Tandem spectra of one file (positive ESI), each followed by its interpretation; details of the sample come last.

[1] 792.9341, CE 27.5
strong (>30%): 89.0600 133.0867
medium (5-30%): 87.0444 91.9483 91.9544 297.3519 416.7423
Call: By mass alone: 89.0600 C4H9O2+, 87.0444 C4H7O2+. It comes off at 1.5 min.

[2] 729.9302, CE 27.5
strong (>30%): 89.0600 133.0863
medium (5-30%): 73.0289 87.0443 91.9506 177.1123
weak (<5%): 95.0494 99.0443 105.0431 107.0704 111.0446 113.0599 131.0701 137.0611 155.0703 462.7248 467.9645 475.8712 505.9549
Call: By mass alone: 89.0600 C4H9O2+, 87.0443 C4H7O2+, 73.0289 C3H5O2+. The spectrum may be mixed. It comes off at 1.5 min.

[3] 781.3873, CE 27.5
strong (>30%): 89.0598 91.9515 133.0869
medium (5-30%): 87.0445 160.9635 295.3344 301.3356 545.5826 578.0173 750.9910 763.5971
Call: By mass alone: 89.0598 C4H9O2+, 87.0445 C4H7O2+. The spectrum may be mixed. It comes off at 1.5 min.

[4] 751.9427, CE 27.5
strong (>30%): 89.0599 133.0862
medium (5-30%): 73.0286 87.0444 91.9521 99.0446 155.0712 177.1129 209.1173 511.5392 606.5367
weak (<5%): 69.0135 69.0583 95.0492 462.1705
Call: By mass alone: 89.0599 C4H9O2+, 87.0444 C4H7O2+, 73.0286 C3H5O2+. The spectrum may be mixed. It comes off at 1.5 min.

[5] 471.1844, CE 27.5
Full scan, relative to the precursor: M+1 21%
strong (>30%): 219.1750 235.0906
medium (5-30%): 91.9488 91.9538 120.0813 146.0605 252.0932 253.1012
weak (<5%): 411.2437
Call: By mass alone: 120.0813 C8H10N+. Ranked ion formulas (unconfirmed): C21H28N4NaO7+ 0.10. It comes off at 1.6 min.

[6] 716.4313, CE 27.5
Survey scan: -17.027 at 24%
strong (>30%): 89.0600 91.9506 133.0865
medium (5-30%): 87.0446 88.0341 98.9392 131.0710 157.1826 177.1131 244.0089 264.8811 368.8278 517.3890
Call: By mass alone: 89.0600 C4H9O2+, 87.0446 C4H7O2+. It comes off at 1.7 min.

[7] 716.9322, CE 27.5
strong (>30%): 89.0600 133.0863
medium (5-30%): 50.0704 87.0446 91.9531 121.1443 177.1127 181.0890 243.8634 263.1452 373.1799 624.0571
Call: By mass alone: 89.0600 C4H9O2+, 87.0446 C4H7O2+. It comes off at 1.7 min.

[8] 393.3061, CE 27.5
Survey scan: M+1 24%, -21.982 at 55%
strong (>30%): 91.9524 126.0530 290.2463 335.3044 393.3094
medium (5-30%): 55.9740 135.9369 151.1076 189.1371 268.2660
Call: Likely Myristamidopropyl betaine, CCCCCCCCCCCCCC(=O)NCCC[N+](C)(C)CC(=O)[O-] or a close isomer (C21H42N2O3, [M+Na]+). Class: Carboxylic acids and derivatives. Confidence 0.72. It comes off at 2.3 min.
Candidates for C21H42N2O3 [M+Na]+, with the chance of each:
- Myristamidopropyl betaine, CCCCCCCCCCCCCC(=O)NCCC[N+](C)(C)CC(=O)[O-] 0.72
- other 0.28

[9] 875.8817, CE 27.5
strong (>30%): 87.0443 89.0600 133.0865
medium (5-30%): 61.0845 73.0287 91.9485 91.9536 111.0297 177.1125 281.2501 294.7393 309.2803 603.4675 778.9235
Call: By mass alone: 89.0600 C4H9O2+, 87.0443 C4H7O2+, 73.0287 C3H5O2+. It comes off at 2.4 min.

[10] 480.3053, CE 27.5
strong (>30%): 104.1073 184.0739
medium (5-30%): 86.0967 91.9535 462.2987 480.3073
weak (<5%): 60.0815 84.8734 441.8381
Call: Tentatively the lipid LPC 15:1 (C23H46NO7P, [M+H]+). Confidence 0.56. It comes off at 2.4 min.

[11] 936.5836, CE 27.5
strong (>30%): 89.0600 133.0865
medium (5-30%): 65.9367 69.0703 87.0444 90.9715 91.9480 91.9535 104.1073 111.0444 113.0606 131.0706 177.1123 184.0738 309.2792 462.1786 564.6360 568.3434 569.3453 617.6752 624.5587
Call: By mass alone: 104.1073 C5H14NO+, 89.0600 C4H9O2+, 87.0444 C4H7O2+, 69.0703 C5H9+. It comes off at 2.4 min.

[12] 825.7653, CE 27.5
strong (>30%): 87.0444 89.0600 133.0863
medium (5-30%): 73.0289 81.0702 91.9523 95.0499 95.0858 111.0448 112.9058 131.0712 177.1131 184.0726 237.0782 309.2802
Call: By mass alone: 95.0858 C7H11+, 89.0600 C4H9O2+, 87.0444 C4H7O2+, 81.0702 C6H9+, 73.0289 C3H5O2+. The spectrum may be mixed. It comes off at 2.4 min.

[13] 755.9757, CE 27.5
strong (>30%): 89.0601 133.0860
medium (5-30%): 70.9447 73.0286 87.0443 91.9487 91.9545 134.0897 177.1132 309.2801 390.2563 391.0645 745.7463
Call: By mass alone: 89.0601 C4H9O2+, 87.0443 C4H7O2+, 73.0286 C3H5O2+. It comes off at 2.6 min.

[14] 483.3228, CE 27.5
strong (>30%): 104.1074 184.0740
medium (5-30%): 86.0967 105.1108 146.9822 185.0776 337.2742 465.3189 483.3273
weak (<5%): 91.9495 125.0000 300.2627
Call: By mass alone: 104.1074 C5H14NO+, 86.0967 C5H12N+. The spectrum may be mixed. It comes off at 2.8 min.

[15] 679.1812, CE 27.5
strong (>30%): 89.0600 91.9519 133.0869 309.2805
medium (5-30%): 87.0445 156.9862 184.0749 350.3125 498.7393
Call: By mass alone: 133.0869 C6H13O3+, 89.0600 C4H9O2+, 87.0445 C4H7O2+. The spectrum may be mixed. It comes off at 2.9 min.

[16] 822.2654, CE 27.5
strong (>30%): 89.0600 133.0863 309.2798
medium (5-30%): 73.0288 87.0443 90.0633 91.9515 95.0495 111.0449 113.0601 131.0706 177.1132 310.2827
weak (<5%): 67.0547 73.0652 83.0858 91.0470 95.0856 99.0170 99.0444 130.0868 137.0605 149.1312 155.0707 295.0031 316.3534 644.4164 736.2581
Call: By mass alone: 89.0600 C4H9O2+, 87.0443 C4H7O2+, 73.0288 C3H5O2+. It comes off at 2.9 min.

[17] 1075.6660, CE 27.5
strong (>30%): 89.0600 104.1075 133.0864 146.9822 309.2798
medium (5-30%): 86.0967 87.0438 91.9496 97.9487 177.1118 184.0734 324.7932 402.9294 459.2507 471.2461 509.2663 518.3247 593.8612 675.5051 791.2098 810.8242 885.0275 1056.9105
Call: By mass alone: 104.1075 C5H14NO+, 89.0600 C4H9O2+, 87.0438 C4H7O2+, 86.0967 C5H12N+. It comes off at 2.9 min.

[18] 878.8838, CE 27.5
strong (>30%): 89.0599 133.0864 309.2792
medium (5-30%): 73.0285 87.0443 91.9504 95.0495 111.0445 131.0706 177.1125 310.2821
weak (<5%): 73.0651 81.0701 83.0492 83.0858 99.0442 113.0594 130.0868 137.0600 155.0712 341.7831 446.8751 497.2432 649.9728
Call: By mass alone: 89.0599 C4H9O2+, 87.0443 C4H7O2+, 73.0285 C3H5O2+. It comes off at 3.0 min.

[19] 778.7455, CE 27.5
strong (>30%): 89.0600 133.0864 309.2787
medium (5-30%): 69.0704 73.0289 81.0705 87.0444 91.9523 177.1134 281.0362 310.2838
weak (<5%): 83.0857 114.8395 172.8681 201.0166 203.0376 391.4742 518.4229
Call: By mass alone: 89.0600 C4H9O2+, 87.0444 C4H7O2+, 81.0705 C6H9+, 73.0289 C3H5O2+, 69.0704 C5H9+. It comes off at 3.1 min.

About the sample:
Source: Mus musculus
MS platform: Thermo Q Exactive Orbitrap
Medium: control diet
Material: blood plasma
Treatment: vehicle
Run details: sample source: Plasma; diet: ctrl; chromatography: Reversed phase; Thermo Acclaim C30 (150 x 2.1mm,3um)
Dataset: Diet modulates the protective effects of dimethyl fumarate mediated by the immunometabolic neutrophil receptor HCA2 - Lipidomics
